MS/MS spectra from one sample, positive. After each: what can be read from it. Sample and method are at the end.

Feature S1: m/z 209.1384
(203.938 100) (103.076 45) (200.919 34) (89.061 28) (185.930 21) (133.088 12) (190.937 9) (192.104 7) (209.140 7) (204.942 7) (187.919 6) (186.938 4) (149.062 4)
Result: Ion formula C9H21O5+; adduct and structure open. Much of the strong signal is not assigned to this ion. Elutes at 12 s.

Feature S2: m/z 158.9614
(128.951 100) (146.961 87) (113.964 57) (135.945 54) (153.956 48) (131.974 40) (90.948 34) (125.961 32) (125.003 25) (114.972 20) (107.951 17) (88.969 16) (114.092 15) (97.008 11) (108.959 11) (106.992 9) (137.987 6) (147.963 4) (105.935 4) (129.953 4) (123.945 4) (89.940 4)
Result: Reads as inorganic or metal-containing ion. Confidence 0.80. Elutes at 12 s.

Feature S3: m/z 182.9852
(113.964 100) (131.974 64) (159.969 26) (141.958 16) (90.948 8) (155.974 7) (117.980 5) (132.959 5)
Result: Reads as inorganic or metal-containing ion. Confidence 0.80. Elutes at 12 s.

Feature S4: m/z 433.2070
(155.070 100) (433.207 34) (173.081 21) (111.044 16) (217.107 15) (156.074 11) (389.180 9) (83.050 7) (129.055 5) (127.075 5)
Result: Tentatively 1,4,7,14,17,20-hexaoxacyclohexacosane-8,13,21,26-tetrone, O=C1CCCCC(=O)OCCOCCOC(=O)CCCCC(=O)OCCOCCO1 (C20H32O10, [M+H]+). Likely class: Carboxylic acids and derivatives. Confidence 0.67. Elutes at 13 s.
Peak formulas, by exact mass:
  83.050 = C5H7O+
  111.044 = C6H7O2+
  127.075 = C7H11O2+
  129.055 = C6H9O3+
  155.070 = C8H11O3+
  173.081 = C8H13O4+
  217.107 = C10H17O5+
  389.180 = C18H29O9+ loss of C2H4O
  433.207 = C20H33O10+ precursor
Possible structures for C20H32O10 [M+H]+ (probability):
  1,4,7,14,17,20-hexaoxacyclohexacosane-8,13,21,26-tetrone, O=C1CCCCC(=O)OCCOCCOC(=O)CCCCC(=O)OCCOCCO1 67%
  something else 33%

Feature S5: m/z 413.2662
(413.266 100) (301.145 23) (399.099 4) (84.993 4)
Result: Tentative composition C24H38NaO4+. Likely class: Benzene and substituted derivatives. Confidence 0.54. Elutes at 13 s.
Peak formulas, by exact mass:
  84.993 = C3HO3+
  301.145 = C16H22NaO4+
  413.266 = C24H38NaO4+ precursor
Possible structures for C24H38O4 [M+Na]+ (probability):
  Dioctyl Phthalate, CCCCCCCCOC(=O)c1ccccc1C(=O)OCCCCCCCC 36%
  Diisooctyl phthalate, CC(C)CCCCCOC(=O)c1ccccc1C(=O)OCCCCCC(C)C 3%
  something else 61%

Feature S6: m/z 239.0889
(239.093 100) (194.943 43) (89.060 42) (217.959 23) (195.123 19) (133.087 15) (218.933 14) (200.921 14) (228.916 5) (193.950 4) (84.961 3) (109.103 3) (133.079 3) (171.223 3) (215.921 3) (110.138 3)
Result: Ion formula C10H16NaO5+; adduct and structure open. Another ion of the same compound would help confirm this. Elutes at 14 s.

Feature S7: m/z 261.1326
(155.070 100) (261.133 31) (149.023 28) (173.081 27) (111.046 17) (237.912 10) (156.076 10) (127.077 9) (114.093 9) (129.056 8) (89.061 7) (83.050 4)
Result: Reads as magnesium adduct ion (MgC12H19N3O2+). Confidence 0.65. Elutes at 14 s.

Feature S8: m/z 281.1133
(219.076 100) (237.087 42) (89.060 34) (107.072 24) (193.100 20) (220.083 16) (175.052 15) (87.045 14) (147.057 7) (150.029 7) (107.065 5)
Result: Tentative composition C13H17N2O5+. A better scan would help confirm this. Confidence 0.67. Elutes at 15 s.
Peak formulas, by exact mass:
  87.045 = C4H7O2+
  89.060 = C4H9O2+
  107.072 = C4H11O3+
  147.057 = C8H7N2O+
  175.052 = C9H7N2O2+
  193.100 = C10H13N2O2+ loss of C3H4O3
  219.076 = C11H11N2O3+ loss of C2H6O2
  237.087 = C11H13N2O4+ loss of C2H4O
Possible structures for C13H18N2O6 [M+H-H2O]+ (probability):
  Cc1ccc(NC(=O)OCCO)cc1NC(=O)OCCO 21%
  something else 79%

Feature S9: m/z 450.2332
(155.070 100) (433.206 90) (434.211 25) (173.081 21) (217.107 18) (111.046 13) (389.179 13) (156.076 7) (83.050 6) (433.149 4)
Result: [M+NH4]+ of C20H32O10, probably 1,4,7,14,17,20-hexaoxacyclohexacosane-8,13,21,26-tetrone, O=C1CCCCC(=O)OCCOCCOC(=O)CCCCC(=O)OCCOCCO1. Confidence 0.74. Elutes at 16 s.
Peak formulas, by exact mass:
  83.050 = C5H7O+
  111.046 = C6H7O2+
  155.070 = C8H11O3+
  173.081 = C8H13O4+
  217.107 = C10H17O5+
  389.179 = C18H29O9+ loss of C2H7NO
  433.206 = C20H33O10+ loss of NH3
Possible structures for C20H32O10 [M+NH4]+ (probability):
  1,4,7,14,17,20-hexaoxacyclohexacosane-8,13,21,26-tetrone, O=C1CCCCC(=O)OCCOCCOC(=O)CCCCC(=O)OCCOCCO1 74%
  something else 26%

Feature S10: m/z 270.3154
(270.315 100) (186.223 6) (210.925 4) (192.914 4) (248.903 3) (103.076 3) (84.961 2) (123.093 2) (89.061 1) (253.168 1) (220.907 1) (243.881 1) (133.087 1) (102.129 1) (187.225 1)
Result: Tentative composition C18H40N+. Elutes at 17 s.

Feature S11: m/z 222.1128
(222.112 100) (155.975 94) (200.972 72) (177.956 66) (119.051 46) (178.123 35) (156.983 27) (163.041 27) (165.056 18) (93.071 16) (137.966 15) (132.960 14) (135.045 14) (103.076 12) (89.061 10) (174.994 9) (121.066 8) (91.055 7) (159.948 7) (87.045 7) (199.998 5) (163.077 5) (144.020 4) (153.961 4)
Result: Ion formula C12H16NO3+; adduct and structure open. A better scan would help confirm this. Much of the strong signal is not assigned to this ion. Elutes at 17 s.

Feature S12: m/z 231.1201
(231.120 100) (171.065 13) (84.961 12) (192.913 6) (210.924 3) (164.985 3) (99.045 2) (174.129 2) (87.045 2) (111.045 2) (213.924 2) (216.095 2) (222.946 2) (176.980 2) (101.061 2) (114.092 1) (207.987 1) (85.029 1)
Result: Tentative composition C9H20NaO5+. A better scan would help confirm this. Elutes at 17 s.

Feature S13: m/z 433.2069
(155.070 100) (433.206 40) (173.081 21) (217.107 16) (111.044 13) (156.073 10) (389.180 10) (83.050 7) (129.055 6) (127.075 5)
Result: Tentatively 1,4,7,14,17,20-hexaoxacyclohexacosane-8,13,21,26-tetrone, O=C1CCCCC(=O)OCCOCCOC(=O)CCCCC(=O)OCCOCCO1 (C20H32O10, [M+H]+). Confidence 0.67. Elutes at 18 s.
Peak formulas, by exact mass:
  83.050 = C5H7O+
  111.044 = C6H7O2+
  127.075 = C7H11O2+
  129.055 = C6H9O3+
  155.070 = C8H11O3+
  173.081 = C8H13O4+
  217.107 = C10H17O5+
  389.180 = C18H29O9+ loss of C2H4O
  433.206 = C20H33O10+ precursor
Possible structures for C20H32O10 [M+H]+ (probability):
  1,4,7,14,17,20-hexaoxacyclohexacosane-8,13,21,26-tetrone, O=C1CCCCC(=O)OCCOCCOC(=O)CCCCC(=O)OCCOCCO1 67%
  something else 33%

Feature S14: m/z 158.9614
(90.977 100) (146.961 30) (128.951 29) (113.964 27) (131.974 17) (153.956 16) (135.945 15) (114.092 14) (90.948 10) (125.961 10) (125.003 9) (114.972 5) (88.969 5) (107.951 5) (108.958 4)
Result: Reads as inorganic or metal-containing ion. Confidence 0.80. Elutes at 18 s.

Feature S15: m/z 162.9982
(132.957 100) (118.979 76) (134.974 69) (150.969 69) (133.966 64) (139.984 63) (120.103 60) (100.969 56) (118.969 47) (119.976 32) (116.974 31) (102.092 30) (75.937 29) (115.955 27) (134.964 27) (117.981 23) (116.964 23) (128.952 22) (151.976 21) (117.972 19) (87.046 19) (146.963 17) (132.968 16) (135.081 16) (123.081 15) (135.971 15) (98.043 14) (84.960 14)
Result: Reads as inorganic or metal-containing ion. Confidence 0.80. Elutes at 18 s.

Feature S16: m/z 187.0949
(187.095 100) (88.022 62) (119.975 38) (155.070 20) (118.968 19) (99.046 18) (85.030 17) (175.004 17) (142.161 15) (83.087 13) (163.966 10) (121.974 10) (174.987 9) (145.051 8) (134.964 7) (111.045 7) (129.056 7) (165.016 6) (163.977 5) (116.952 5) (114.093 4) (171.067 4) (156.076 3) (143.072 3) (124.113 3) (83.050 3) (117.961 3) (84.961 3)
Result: Mass differences fit CH4O to 155.070. Elutes at 22 s.

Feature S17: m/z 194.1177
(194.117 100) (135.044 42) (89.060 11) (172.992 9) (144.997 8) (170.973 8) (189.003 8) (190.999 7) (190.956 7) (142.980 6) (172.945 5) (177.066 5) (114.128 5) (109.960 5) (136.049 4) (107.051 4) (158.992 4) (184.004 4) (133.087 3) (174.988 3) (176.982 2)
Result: Tentative composition C11H16NO2+. Elutes at 22 s.

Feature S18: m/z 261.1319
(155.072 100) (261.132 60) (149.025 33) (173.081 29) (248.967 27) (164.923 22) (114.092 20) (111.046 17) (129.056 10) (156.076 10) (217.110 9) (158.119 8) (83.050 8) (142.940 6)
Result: Reads as magnesium adduct ion (MgC12H19N3O2+). Confidence 0.65. Elutes at 23 s.

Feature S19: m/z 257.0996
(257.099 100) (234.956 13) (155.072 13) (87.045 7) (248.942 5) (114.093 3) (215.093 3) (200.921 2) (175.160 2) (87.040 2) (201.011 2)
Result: Tentative composition C10H18NaO6+. Elutes at 23 s.

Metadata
Mass spectrometer: Q Exactive
Preparation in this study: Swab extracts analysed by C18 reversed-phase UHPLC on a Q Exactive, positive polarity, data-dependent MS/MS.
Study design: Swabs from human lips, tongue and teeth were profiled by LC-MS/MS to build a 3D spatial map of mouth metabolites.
Method: C18 RP-UHPLC, Q Exactive, positive mode
Run type: standard
Project: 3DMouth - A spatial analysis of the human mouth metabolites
Keywords: Human, Swab, Mouth, Teeth
